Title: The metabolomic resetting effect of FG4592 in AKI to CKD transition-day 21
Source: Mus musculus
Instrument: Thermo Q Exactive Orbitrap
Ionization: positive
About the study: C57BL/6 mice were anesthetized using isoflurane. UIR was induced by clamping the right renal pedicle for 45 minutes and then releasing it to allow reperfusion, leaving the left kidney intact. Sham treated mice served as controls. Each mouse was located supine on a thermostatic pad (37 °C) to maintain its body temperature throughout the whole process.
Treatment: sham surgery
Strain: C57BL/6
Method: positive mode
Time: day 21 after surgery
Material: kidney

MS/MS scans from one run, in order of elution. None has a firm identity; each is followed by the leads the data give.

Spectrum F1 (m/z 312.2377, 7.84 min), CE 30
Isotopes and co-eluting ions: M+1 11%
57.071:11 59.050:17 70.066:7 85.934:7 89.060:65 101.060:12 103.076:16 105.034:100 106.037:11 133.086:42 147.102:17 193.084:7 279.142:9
Best ion formula, uncertain: C14H34NO6+.
Annotated peaks: 147.102: C7H15O3+; 133.086: C6H13O3+; 105.034: C7H5O+; 103.076: C5H11O2+; 101.060: C5H9O2+; 89.060: C4H9O2+; 59.050: C3H7O+; 57.071: C4H9+

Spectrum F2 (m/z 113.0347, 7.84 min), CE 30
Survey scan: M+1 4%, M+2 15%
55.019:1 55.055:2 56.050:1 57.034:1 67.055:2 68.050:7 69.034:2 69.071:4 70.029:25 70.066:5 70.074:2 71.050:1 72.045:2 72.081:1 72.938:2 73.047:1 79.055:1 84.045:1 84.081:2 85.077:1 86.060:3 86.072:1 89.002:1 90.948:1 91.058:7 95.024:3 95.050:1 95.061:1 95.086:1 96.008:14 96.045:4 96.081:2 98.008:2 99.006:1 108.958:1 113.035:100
[M+H]+ of C4H4N2O2; best candidate, uncertain: Uracil, O=c1cc[nH]c(=O)[nH]1.
Candidates for C4H4N2O2 [M+H]+, with the chance of each: Uracil, O=c1cc[nH]c(=O)[nH]1: 56%; none of these: 44%
Annotated peaks: 113.035: C4H5N2O2+ (precursor); 96.008: C4H2NO2+; 95.024: C4H3N2O+; 70.029: C3H4NO+

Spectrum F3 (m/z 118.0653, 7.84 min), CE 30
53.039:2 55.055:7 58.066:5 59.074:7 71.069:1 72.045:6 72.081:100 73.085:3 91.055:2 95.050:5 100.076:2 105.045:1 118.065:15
Best ion formula, uncertain: C8H8N+. The spectrum may be mixed.

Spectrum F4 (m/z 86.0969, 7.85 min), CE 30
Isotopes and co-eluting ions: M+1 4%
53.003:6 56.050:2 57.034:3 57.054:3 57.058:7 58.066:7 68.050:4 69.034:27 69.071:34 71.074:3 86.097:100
Neutral losses: NH3 to 69.071, C2H4 to 58.066. Small ions: 69.071 C5H9+, 56.050 C3H6N+. No formula scored well. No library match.

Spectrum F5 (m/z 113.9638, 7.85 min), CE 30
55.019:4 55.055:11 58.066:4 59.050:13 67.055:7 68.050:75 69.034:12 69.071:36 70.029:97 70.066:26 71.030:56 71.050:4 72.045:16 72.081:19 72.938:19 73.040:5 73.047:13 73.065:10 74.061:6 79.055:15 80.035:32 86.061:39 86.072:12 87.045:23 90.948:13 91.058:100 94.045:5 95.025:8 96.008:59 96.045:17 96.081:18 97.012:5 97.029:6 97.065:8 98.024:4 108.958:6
No formula scored well. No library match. The spectrum may be mixed.

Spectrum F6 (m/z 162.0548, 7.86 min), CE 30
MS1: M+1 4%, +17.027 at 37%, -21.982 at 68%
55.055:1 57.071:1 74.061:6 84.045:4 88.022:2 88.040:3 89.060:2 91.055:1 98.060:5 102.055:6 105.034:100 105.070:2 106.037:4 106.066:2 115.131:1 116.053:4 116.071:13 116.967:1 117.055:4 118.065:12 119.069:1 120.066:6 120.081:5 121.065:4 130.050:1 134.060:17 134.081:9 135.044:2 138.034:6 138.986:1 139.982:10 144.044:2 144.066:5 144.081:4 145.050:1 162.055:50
The ion is C9H8NO2+. This scan alone may not settle the call.
Candidates, with the chance of each: 2-phenyloxazol-5(4H)-one, O=C1CN=C(c2ccccc2)O1 as [M+H]+: 8%; N-Methylphthalimide, CN1C(=O)c2ccccc2C1=O as [M+H]+: 3%; Hippuric acid, O=C(O)CNC(=O)c1ccccc1 as [M+H-H2O]+: 3%; none of these: 86%
Annotated peaks: 162.055: C9H8NO2+ (precursor); 134.060: C8H8NO+; 118.065: C8H8N+; 105.034: C7H5O+

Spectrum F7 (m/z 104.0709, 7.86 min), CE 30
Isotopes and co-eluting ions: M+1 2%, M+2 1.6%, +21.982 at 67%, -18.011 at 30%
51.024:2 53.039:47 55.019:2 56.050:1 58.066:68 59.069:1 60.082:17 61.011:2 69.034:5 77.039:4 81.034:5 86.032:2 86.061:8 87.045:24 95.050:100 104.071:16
Best ion formula, uncertain: C4H10NO2+.

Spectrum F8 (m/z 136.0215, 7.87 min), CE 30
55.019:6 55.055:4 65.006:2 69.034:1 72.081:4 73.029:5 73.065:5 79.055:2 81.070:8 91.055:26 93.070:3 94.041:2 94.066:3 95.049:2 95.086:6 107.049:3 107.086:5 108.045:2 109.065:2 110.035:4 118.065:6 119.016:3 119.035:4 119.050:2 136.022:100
No formula scored well. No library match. The spectrum may be mixed.

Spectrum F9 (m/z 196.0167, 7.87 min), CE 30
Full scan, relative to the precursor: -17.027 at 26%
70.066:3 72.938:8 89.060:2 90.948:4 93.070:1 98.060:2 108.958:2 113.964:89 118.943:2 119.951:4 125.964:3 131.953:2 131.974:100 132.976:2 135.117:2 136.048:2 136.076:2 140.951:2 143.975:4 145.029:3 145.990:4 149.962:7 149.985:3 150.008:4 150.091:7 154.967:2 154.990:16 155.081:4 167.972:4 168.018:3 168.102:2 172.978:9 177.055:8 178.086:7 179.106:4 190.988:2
Reads as inorganic or metal-containing ion.

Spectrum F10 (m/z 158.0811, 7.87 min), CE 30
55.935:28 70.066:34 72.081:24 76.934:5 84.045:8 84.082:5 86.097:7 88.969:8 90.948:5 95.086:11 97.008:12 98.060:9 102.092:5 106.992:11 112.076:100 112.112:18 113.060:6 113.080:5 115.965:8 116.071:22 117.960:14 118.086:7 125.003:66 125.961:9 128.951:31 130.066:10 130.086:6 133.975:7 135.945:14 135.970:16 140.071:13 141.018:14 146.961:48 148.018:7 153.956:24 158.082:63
Likely N-acetylproline, CC(=O)N1CCCC1C(=O)O (C7H11NO3, [M+H]+). The spectrum may be mixed.

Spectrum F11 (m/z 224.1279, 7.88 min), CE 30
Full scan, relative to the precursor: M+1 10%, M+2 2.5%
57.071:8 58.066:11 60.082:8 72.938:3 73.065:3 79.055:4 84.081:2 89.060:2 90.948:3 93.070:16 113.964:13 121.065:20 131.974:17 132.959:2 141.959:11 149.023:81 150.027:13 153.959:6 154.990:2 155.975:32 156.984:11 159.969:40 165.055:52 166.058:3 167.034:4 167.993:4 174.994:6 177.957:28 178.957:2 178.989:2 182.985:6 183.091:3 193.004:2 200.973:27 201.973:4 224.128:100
Best ion formula, uncertain: C12H18NO3+. Some main peaks are unassigned, so the spectrum may be mixed.

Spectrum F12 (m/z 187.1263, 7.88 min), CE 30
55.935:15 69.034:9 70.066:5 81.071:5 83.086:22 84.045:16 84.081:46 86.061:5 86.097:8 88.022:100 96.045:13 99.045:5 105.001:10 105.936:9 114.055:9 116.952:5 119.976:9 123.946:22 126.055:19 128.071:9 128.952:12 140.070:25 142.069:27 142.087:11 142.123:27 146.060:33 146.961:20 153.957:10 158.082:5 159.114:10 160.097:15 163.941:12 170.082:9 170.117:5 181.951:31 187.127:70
Best ion formula, uncertain: C9H19N2S+. This spectrum alone may not be enough to confirm it. The spectrum may be mixed.

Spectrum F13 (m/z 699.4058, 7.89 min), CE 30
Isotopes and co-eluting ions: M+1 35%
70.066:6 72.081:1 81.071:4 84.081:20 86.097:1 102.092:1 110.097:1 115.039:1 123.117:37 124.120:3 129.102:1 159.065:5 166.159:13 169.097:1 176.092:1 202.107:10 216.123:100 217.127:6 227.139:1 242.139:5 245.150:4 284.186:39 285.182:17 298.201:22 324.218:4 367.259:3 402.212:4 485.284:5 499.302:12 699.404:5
Small ions: 166.159 C11H20N+, 123.117 C9H15+, 84.081 C5H10N+, 70.066 C4H8N+. Commonly read as 84.081 (lysine or pipecolate immonium), though other structures fit. Candidate ion formulas, none certain: C35H59N2O12+, score 0.26. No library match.

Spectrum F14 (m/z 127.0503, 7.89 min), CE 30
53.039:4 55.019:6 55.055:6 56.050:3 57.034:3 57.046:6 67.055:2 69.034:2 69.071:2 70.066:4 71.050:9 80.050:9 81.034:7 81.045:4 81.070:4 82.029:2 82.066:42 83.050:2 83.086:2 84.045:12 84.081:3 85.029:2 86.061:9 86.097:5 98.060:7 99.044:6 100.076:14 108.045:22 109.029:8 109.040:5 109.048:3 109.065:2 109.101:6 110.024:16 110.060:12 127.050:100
Likely formula C5H6N2O2 ([M+H]+, ion C5H7N2O2+). The spectrum may be mixed.

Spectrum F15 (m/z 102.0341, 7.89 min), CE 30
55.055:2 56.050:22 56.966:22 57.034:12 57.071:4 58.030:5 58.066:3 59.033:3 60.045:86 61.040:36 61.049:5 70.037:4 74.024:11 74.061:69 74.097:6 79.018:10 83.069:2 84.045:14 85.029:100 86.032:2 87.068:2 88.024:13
No formula scored well. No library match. The spectrum may be mixed.

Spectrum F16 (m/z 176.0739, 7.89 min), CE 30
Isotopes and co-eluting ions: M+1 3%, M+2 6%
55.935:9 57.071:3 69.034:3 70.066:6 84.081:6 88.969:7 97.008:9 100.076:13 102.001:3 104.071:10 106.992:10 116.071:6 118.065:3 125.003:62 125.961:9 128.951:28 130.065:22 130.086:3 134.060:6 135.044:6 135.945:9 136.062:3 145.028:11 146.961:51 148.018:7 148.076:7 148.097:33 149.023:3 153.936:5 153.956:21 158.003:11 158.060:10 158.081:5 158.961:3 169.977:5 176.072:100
Small ions: 116.071 C5H10NO2+, 104.071 C4H10NO2+, 100.076 C5H10NO+, 84.081 C5H10N+, 70.066 C4H8N+. No formula scored well. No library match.
